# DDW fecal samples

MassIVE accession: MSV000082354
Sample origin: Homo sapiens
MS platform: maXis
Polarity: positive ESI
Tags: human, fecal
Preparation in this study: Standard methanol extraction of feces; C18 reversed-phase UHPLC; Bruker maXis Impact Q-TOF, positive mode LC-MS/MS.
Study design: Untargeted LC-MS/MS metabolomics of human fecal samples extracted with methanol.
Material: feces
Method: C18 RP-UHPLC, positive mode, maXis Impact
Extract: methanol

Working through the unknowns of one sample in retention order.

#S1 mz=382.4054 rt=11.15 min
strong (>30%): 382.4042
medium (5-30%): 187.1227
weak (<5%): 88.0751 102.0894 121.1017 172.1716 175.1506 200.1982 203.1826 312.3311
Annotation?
Fragments with one fitting formula: 121.1017 C9H13+, 88.0751 C4H10NO+.

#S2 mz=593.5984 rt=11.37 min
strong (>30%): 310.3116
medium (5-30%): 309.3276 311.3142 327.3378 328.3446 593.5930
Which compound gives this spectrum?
Main product ions: 327.3378 C20H43N2O+, 310.3116 C20H40NO+, 309.3276 C20H41N2+. [M+H]+ of C38H76N2O2; probably CCCCCCCCCCCCCCCCCC(=O)NCCNC(=O)CCCCCCCCCCCCCCCCC or a near isomer. Class: Fatty Acyls.
Possible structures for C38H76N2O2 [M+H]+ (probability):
0.75 CCCCCCCCCCCCCCCCCC(=O)NCCNC(=O)CCCCCCCCCCCCCCCCC
0.25 something else

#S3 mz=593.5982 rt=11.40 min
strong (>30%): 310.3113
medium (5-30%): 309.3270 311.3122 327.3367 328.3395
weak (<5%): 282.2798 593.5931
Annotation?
Fragment formulas: 327.3367 C20H43N2O+, 310.3113 C20H40NO+, 309.3270 C20H41N2+. [M+H]+ of C38H76N2O2; probably CCCCCCCCCCCCCCCCCC(=O)NCCNC(=O)CCCCCCCCCCCCCCCCC or a near isomer. Class: Fatty Acyls.
Possible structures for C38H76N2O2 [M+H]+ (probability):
0.75 CCCCCCCCCCCCCCCCCC(=O)NCCNC(=O)CCCCCCCCCCCCCCCCC
0.25 something else

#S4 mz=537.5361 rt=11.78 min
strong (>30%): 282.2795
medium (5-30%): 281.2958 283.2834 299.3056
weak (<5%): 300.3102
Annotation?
Fragment formulas: 299.3056 C18H39N2O+, 282.2795 C18H36NO+, 281.2958 C18H37N2+. [M+H]+ of C34H68N2O2; a weak lead is N-[2-(hexadecanoylamino)ethyl]hexadecanamide, CCCCCCCCCCCCCCCC(=O)NCCNC(=O)CCCCCCCCCCCCCCC or something close to it. Class: Fatty Acyls.
Possible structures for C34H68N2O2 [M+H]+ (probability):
0.68 N-[2-(hexadecanoylamino)ethyl]hexadecanamide, CCCCCCCCCCCCCCCC(=O)NCCNC(=O)CCCCCCCCCCCCCCC
0.32 something else

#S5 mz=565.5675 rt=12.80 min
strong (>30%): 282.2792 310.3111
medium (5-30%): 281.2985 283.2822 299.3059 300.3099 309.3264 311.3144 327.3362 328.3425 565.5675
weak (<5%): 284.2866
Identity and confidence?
Peaks explained: 327.3362 C20H43N2O+, 310.3111 C20H40NO+, 309.3264 C20H41N2+, 299.3059 C18H39N2O+, 282.2792 C18H36NO+. [M+H]+ of C36H72N2O2; probably N-[2-(hexadecanoylamino)ethyl]octadecanamide, CCCCCCCCCCCCCCCCCC(=O)NCCNC(=O)CCCCCCCCCCCCCCC or a near isomer. Class: Fatty Acyls.
Possible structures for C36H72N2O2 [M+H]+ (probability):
0.73 N-[2-(hexadecanoylamino)ethyl]octadecanamide, CCCCCCCCCCCCCCCCCC(=O)NCCNC(=O)CCCCCCCCCCCCCCC
0.27 something else

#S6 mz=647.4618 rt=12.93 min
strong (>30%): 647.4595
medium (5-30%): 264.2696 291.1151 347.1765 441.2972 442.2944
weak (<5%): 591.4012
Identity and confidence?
C42H64O3P+; most likely C42H63O3P as [M+H]+. No structure assigned.
